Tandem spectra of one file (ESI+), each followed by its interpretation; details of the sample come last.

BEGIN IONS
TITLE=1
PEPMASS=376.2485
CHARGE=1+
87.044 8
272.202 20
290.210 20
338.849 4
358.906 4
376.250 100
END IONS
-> Ion formula probably C22H34NO4+. This scan alone may not settle the call. RT = 247 s

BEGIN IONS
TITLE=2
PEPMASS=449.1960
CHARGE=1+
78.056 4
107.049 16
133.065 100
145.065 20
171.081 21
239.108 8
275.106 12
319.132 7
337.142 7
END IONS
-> Ion C27H29O6+, likely [M+H]+ of C27H28O6; structure open. RT = 248 s.
Assigned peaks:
m/z 275.106 C19H15O2+
m/z 171.081 C12H11O+
m/z 145.065 C10H9O+
m/z 133.065 C9H9O+
m/z 107.049 C7H7O+

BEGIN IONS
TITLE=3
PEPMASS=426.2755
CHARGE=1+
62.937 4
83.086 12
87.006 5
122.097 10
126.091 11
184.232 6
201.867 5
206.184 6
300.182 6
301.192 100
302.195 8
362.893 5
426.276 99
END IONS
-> Ion formula probably C25H36N3O3+. RT = 249 s.
Assigned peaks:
m/z 426.276 C25H36N3O3+ (precursor)
m/z 301.192 C18H25N2O2+
m/z 126.091 C7H12NO+
m/z 122.097 C8H12N+
m/z 83.086 C6H11+

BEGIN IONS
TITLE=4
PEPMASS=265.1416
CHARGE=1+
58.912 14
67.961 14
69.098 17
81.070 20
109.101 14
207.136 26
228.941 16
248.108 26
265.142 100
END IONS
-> Ion formula probably C13H22NaO4+. This scan alone may not settle the call. RT = 251 s

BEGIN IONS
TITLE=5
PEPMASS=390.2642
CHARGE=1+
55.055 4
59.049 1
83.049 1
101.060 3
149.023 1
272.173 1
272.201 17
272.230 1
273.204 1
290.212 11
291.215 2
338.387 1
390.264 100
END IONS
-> Ion formula C23H36NO4+; adduct and structure open. This scan alone may not settle the call. RT = 251 s.
Assigned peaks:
m/z 390.264 C23H36NO4+ (precursor)
m/z 290.212 C18H28NO2+
m/z 272.201 C18H26NO+
m/z 149.023 C8H5O3+
m/z 101.060 C5H9O2+
m/z 83.049 C5H7O+
m/z 59.049 C3H7O+
m/z 55.055 C4H7+

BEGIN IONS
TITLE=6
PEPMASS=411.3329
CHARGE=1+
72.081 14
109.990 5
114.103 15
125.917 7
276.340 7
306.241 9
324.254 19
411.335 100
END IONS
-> Ion formula C22H43N4O3+; adduct and structure open. This scan alone may not settle the call. RT = 253 s.
Assigned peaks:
m/z 411.335 C22H43N4O3+ (precursor)
m/z 324.254 C19H34NO3+
m/z 306.241 C17H30N4O+•
m/z 114.103 C5H12N3+
m/z 72.081 C4H10N+

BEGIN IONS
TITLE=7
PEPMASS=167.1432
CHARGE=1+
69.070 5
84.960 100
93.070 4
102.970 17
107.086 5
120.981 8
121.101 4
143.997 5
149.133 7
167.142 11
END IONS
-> Ion formula C11H19O+; adduct and structure open. Some main peaks are unassigned, so the spectrum may be mixed. RT = 254 s

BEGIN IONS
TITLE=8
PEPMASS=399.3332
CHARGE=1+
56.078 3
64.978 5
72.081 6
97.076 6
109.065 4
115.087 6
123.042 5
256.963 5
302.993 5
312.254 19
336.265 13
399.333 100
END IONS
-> Ion C21H43N4O3+, likely [M+H]+ of C21H42N4O3; structure open. This scan alone may not settle the call. RT = 255 s.
Assigned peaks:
m/z 399.333 C21H43N4O3+ (precursor)
m/z 336.265 C19H34N3O2+
m/z 312.254 C18H34NO3+
m/z 123.042 C5H5N3O+•
m/z 115.087 C5H11N2O+
m/z 109.065 C7H9O+
m/z 97.076 C5H9N2+
m/z 72.081 C4H10N+

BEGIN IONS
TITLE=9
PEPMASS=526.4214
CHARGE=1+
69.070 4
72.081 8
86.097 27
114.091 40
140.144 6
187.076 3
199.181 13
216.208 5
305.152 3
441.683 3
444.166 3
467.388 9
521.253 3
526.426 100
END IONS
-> Ranked ion formulas (unconfirmed): C29H56N3O5+ (score 0.78, explains 73%). If right, neutral C29H55N3O5, [M+H]+. Under C29H56N3O5+: main product ions: 216.208 C11H26N3O+, 199.181 C11H23N2O+, 187.076 C12H11O2+, 140.144 C9H18N+, 114.091 C6H12NO+, 86.097 C5H12N+, 72.081 C4H10N+, 69.070 C5H9+. RT = 255 s

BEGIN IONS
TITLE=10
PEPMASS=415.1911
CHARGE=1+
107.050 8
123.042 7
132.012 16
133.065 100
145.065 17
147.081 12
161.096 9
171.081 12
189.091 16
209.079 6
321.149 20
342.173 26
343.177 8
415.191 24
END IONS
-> Ion formula probably C27H27O4+. Another ion of the same compound would help confirm this. RT = 257 s.
Assigned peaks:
m/z 415.191 C27H27O4+ (precursor)
m/z 321.149 C21H21O3+
m/z 189.091 C12H13O2+
m/z 171.081 C12H11O+
m/z 161.096 C11H13O+
m/z 147.081 C10H11O+
m/z 145.065 C10H9O+
m/z 133.065 C9H9O+
m/z 107.050 C7H7O+

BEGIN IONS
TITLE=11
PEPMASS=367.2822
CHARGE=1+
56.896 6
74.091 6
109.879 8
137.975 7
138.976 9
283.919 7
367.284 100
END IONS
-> Ion formula probably C20H40NaO4+. This scan alone may not settle the call. RT = 258 s

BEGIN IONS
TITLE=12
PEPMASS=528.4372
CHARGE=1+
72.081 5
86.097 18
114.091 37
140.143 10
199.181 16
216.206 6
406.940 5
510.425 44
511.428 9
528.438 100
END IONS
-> Ion C29H58N3O5+, likely [M+H]+ of C29H57N3O5; structure open. RT = 261 s.
Assigned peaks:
m/z 528.438 C29H58N3O5+ (precursor)
m/z 216.206 C11H26N3O+
m/z 199.181 C11H23N2O+
m/z 140.143 C9H18N+
m/z 114.091 C6H12NO+
m/z 86.097 C5H12N+
m/z 72.081 C4H10N+

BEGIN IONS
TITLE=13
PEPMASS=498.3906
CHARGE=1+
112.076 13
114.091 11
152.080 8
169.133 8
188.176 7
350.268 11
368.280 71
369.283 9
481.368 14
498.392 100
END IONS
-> Ion C27H52N3O5+, likely [M+H]+ of C27H51N3O5; structure open. RT = 262 s.
Assigned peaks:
m/z 498.392 C27H52N3O5+ (precursor)
m/z 368.280 C21H38NO4+
m/z 350.268 C21H36NO3+
m/z 188.176 C9H22N3O+
m/z 169.133 C9H17N2O+
m/z 114.091 C6H12NO+
m/z 112.076 C6H10NO+

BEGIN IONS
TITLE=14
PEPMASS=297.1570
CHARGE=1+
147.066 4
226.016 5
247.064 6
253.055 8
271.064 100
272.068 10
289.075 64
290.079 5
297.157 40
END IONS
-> Probably not a sample metabolite as such: magnesium adduct ion, MgC9H27N3O4S+. RT = 262 s

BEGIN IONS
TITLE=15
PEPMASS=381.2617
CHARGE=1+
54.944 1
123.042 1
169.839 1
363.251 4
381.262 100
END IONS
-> Ion formula probably C20H38NaO5+. RT = 266 s.
Assigned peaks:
m/z 381.262 C20H38NaO5+ (precursor)
m/z 363.251 C20H36NaO4+
m/z 123.042 C5H8NaO2+

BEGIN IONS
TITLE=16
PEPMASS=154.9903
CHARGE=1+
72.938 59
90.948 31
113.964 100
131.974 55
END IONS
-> Reads as inorganic or metal-containing ion. RT = 267 s

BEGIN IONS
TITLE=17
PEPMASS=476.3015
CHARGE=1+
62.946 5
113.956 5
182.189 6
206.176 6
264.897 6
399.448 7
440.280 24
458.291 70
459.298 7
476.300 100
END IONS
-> Ion C27H42NO6+, likely [M+H]+ of C27H41NO6; structure open. RT = 267 s.
Assigned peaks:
m/z 476.300 C27H42NO6+ (precursor)
m/z 458.291 C27H40NO5+
m/z 440.280 C27H38NO4+
m/z 206.176 C10H24NO3+

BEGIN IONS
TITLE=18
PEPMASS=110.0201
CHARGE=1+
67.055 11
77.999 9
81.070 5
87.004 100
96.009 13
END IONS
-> No confident match or formula. RT = 268 s

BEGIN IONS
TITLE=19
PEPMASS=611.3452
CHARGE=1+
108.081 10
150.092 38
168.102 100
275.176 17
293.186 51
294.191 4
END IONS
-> Ion formula probably C33H47N4O7+. Likely class: Tetrapyrroles and derivatives. This scan alone may not settle the call. RT = 269 s.
Assigned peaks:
m/z 293.186 C16H25N2O3+
m/z 275.176 C16H23N2O2+
m/z 168.102 C9H14NO2+
m/z 150.092 C9H12NO+
m/z 108.081 C7H10N+

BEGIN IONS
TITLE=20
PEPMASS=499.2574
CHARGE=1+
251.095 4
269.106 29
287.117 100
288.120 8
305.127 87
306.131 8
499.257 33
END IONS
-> Ion formula probably C29H36N2NaO4+. Another ion of the same compound would help confirm this. RT = 270 s

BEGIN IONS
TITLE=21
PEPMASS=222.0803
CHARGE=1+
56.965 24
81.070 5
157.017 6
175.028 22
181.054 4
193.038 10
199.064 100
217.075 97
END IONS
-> Probably not a sample metabolite as such: calcium adduct ion, CaC10H16NO2+. RT = 271 s

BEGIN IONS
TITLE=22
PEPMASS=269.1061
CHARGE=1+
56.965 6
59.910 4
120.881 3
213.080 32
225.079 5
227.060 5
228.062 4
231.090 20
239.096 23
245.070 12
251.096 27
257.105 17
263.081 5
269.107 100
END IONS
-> Reads as metal adduct ion. RT = 271 s

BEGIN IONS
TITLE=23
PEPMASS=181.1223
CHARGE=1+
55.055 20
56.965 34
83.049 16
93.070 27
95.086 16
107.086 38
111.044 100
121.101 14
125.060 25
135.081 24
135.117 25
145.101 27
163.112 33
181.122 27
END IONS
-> Ion C11H17O2+, likely [M+H]+ of C11H16O2; structure open. RT = 272 s.
Assigned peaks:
m/z 181.122 C11H17O2+ (precursor)
m/z 163.112 C11H15O+
m/z 145.101 C11H13+
m/z 135.117 C10H15+
m/z 135.081 C9H11O+
m/z 125.060 C7H9O2+
m/z 121.101 C9H13+
m/z 111.044 C6H7O2+
m/z 107.086 C8H11+
m/z 95.086 C7H11+
m/z 93.070 C7H9+
m/z 83.049 C5H7O+
m/z 55.055 C4H7+

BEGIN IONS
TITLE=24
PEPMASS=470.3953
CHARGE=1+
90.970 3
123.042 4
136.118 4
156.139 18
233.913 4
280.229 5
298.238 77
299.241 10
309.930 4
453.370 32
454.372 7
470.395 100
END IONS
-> Ion formula probably C26H52N3O4+. RT = 273 s.
Assigned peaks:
m/z 470.395 C26H52N3O4+ (precursor)
m/z 453.370 C26H49N2O4+
m/z 298.238 C17H32NO3+
m/z 156.139 C9H18NO+

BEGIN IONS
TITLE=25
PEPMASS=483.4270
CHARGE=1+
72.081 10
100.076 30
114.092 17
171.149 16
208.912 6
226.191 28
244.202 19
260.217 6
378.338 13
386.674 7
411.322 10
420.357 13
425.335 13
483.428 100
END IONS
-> Ion C27H55N4O3+, likely [M+H]+ of C27H54N4O3; structure open. This scan alone may not settle the call. RT = 279 s.
Assigned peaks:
m/z 483.428 C27H55N4O3+ (precursor)
m/z 378.338 C24H44NO2+
m/z 244.202 C12H26N3O2+
m/z 226.191 C12H24N3O+
m/z 171.149 C9H19N2O+
m/z 114.092 C6H12NO+
m/z 100.076 C5H10NO+
m/z 72.081 C4H10N+
Candidates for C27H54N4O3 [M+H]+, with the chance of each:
N=C(N)NCCCCNC(=O)CCCCCCCCCCCCCCCCCCCCC(=O)O (in silico): 0.12
CN(C)C(=N)NCCCCNC(=O)CCCCCCCCCCCCCCCCCCC(=O)O (in silico): 0.08
not listed: 0.80

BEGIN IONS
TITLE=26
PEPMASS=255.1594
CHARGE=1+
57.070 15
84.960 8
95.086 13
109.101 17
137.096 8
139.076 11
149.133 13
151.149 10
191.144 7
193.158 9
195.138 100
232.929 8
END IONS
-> Ion C14H23O4+, likely [M+H]+ of C14H22O4; structure open. RT = 282 s.
Assigned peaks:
m/z 195.138 C12H19O2+
m/z 193.158 C13H21O+
m/z 191.144 C13H19O+
m/z 151.149 C11H19+
m/z 149.133 C11H17+
m/z 139.076 C8H11O2+
m/z 137.096 C9H13O+
m/z 109.101 C8H13+
m/z 95.086 C7H11+
m/z 57.070 C4H9+

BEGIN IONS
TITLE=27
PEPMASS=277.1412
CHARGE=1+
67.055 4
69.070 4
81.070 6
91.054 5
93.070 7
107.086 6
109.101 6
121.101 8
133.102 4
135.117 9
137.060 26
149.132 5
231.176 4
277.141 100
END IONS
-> Ion C14H22NaO4+, likely [M+Na]+ of C14H22O4; structure open. Another ion of the same compound would help confirm this. RT = 283 s.
Assigned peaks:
m/z 277.141 C14H22NaO4+ (precursor)
m/z 149.132 C11H17+
m/z 137.060 C8H9O2+
m/z 135.117 C10H15+
m/z 133.102 C10H13+
m/z 121.101 C9H13+
m/z 109.101 C8H13+
m/z 107.086 C8H11+
m/z 93.070 C7H9+
m/z 91.054 C7H7+
m/z 81.070 C6H9+
m/z 69.070 C5H9+
m/z 67.055 C5H7+

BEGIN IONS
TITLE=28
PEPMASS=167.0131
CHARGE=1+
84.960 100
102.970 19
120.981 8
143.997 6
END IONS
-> Reads as inorganic or metal-containing ion. RT = 285 s

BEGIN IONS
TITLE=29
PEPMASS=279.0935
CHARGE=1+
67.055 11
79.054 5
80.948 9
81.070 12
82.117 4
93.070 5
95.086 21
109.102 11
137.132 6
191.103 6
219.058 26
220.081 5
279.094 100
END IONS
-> Ion formula C18H16OP+; adduct and structure open. RT = 286 s

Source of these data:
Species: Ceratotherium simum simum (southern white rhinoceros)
MS platform: Q Exactive
Study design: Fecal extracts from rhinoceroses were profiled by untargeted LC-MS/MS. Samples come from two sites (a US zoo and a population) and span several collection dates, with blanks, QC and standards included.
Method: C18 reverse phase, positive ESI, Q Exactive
Setting: zoo
Latitude and longitude as deposited: 32.88 N, 117.23 W
Sex: female
Health: healthy
Material: feces
Extract: methanol-water (1:1)
Dataset: SD Zoo - Rhino fecal samples 2019
Tags: Rhino, fecal
